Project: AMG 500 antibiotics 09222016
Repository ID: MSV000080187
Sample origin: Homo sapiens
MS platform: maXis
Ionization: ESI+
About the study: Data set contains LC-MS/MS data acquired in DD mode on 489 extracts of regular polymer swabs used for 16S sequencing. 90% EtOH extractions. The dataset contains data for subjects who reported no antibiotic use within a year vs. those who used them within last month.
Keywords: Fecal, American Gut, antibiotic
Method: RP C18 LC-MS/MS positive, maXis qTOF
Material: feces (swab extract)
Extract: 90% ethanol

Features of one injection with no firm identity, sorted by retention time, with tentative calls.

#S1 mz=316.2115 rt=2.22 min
strong (>30%): 102.092 [C5H12NO+] 316.213 [C16H30NO5+ precursor]
medium (5-30%): 84.078 95.085 [C7H11+] 117.904 128.112 129.025 133.089 146.108 149.055 149.939 171.119 203.912 210.934 218.045 253.245 290.089 291.098 291.897 314.233
weak (<5%): 107.088 139.111 149.023 [C8H5O3+] 187.067 260.081 266.906 282.943
ID: Ion formula probably C16H30NO5+. A better scan would help confirm this. Estimated probability 0.72.
Possible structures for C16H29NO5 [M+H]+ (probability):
  24% COC(=O)CCC(=O)OCCN1C(C)(C)CC(O)CC1(C)C
  14% C=C(CC(=O)OC)OOCCN1C(C)(C)CC(O)CC1(C)C
  62% not listed

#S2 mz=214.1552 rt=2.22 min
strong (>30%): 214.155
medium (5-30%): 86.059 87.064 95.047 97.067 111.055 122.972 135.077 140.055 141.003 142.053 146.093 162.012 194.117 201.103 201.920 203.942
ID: Mass differences fit C5H8 to 146.093. Low-mass fragments fit 111.055 C5H7N2O+.

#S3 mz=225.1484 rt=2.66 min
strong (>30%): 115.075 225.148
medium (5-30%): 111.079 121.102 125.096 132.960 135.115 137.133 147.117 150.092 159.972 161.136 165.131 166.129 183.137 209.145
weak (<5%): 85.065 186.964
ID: Ion formula probably C13H21O3+.

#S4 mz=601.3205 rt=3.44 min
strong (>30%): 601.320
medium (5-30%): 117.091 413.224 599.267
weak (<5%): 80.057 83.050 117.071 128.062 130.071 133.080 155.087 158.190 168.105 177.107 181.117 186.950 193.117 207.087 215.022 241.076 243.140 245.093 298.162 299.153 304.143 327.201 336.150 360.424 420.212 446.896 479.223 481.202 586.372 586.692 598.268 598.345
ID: Low-mass fragments fit 158.190 C10H24N+, 155.087 C12H11+, 117.071 C9H9+, 83.050 C5H7O+.

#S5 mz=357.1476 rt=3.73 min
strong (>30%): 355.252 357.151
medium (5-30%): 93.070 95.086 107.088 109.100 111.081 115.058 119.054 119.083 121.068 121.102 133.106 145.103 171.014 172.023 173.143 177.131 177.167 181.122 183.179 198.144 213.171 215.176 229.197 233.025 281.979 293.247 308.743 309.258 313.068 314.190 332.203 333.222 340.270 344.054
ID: Low-mass fragments fit 121.102 C9H13+, 111.081 C7H11O+, 95.086 C7H11+, 93.070 C7H9+.

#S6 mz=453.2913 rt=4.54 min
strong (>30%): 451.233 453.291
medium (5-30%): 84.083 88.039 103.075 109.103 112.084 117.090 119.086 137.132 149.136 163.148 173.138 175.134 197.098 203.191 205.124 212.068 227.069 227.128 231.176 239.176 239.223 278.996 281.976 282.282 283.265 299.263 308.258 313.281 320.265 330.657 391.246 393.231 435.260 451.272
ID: Low-mass fragments fit 163.148 C12H19+, 137.132 C10H17+, 119.086 C9H11+, 88.039 C3H6NO2+.

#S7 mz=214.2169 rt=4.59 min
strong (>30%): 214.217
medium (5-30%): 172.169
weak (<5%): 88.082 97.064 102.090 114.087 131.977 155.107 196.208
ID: Ion formula probably C13H28NO+. A better scan would help confirm this.

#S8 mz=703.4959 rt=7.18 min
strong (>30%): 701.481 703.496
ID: Ion formula probably C36H72NaO11+.

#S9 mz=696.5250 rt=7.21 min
strong (>30%): 311.295 [C20H39O2+]
medium (5-30%): 87.045 [C4H7O2+] 312.298 693.460 694.460 696.528 [C36H74NO11+ precursor]
weak (<5%): 83.086 89.062 219.119 313.289 513.394 573.410 574.419
ID: [M+NH4]+ of C36H70O11; a weak lead is CCCCCCCCCCCCCCCCCC(=O)OCCOCCOCCOCCOCCOCCOCCOCCOC(C)=O or something close to it. Another ion of the same compound would help confirm this. Estimated probability 0.70.

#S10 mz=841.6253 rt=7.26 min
strong (>30%): 339.326 [C22H43O2+]
medium (5-30%): 89.061 [C4H9O2+] 133.086 [C6H13O3+] 177.112 [C8H17O4+] 340.330
weak (<5%): 87.044 117.093 119.084 131.086 221.139 311.291 341.332 383.350 839.662 841.620 [C44H89O14+ precursor]
ID: Ion formula probably C44H89O14+. Estimated probability 0.56.

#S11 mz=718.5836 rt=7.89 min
strong (>30%): 266.282 283.262 [C18H35O2+] 284.295 [C18H38NO+] 538.519 [C34H68NO3+] 556.531 [C34H70NO4+] 557.534
medium (5-30%): 83.088 95.088 97.105 109.102 [C8H13+] 284.267 285.297 311.294 [C20H39O2+] 520.509 [C34H66NO2+] 539.526 540.527
weak (<5%): 99.079 117.091 133.105 147.117 160.113 177.086 245.181 254.917 255.221 255.281 256.231 267.167 272.259 [C16H34NO2+] 285.270 312.301 383.325 429.117 556.456 602.493 715.521
ID: Probably HexCer 34:0;O3, C40H79NO9, as [M+H]+. Estimated probability 0.82.

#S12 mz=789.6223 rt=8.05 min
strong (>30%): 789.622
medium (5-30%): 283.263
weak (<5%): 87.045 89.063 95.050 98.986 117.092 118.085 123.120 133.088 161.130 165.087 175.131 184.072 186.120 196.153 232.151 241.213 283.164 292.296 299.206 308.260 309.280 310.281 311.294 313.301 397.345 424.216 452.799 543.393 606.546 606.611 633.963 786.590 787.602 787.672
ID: Low-mass fragments fit 117.092 C6H13O2+, 95.050 C6H7O+, 87.045 C4H7O2+.

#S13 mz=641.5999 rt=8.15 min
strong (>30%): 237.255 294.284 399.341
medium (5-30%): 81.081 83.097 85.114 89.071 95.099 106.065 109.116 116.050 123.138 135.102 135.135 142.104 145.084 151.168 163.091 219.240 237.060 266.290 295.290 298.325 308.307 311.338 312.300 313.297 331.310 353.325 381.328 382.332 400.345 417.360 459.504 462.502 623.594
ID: Low-mass fragments fit 135.102 C6H15O3+, 116.050 C8H6N+, 106.065 C7H8N+, 89.071 C3H9N2O+.

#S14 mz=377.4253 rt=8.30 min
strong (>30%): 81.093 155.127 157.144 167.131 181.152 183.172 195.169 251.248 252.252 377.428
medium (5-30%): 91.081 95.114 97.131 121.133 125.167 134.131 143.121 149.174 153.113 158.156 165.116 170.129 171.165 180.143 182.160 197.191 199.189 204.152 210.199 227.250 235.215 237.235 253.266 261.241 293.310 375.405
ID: Low-mass fragments fit 170.129 C8H16N3O+, 157.144 C7H17N4+.

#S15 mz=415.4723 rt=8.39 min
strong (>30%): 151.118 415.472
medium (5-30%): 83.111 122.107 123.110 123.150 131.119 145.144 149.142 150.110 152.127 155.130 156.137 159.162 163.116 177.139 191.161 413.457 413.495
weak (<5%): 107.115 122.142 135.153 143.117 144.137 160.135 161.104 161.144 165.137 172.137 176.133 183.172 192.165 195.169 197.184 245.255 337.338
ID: Low-mass fragments fit 145.144 C6H17N4+, 131.119 C6H15N2O+.
